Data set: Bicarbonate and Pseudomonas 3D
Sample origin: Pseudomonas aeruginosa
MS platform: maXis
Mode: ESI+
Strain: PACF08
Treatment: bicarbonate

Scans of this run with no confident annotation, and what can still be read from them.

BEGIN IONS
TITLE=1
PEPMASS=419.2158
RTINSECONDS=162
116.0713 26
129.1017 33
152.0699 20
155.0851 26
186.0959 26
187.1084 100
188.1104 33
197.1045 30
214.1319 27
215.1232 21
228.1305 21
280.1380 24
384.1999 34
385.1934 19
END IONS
Tentative formulas, best first: C23H29F2N2O3+ 0.77. The first would be C23H28F2N2O3 as [M+H]+. Under C23H29F2N2O3+: peaks explained: 187.1084 C8H15N2O3+, 129.1017 C6H13N2O+, 116.0713 C5H10NO2+.

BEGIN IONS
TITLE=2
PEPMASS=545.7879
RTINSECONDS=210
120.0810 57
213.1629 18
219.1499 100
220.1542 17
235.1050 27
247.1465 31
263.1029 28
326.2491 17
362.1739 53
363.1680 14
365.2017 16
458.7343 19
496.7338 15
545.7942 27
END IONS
Low-mass fragments fit 120.0810 C8H10N+. Possible markers: 120.0810 (phenylalanine immonium).

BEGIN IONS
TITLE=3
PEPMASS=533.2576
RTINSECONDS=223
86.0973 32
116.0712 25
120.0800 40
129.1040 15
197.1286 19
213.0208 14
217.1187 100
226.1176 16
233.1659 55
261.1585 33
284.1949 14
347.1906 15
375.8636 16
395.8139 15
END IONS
Low-mass fragments fit 116.0712 C5H10NO2+, 86.0973 C5H12N+. Possible markers: 86.0973 (leucine or isoleucine immonium).

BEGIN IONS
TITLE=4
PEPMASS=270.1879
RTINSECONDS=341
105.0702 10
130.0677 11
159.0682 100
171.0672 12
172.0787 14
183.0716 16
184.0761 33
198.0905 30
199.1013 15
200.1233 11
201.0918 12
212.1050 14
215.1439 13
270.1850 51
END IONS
No confident match or formula.

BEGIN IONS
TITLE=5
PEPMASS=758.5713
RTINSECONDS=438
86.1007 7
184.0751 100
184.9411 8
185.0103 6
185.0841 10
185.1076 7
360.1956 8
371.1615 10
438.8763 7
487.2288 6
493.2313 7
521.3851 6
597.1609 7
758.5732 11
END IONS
Probably PC 34:2, C42H80NO8P, as [M+H]+. Confidence 0.74.
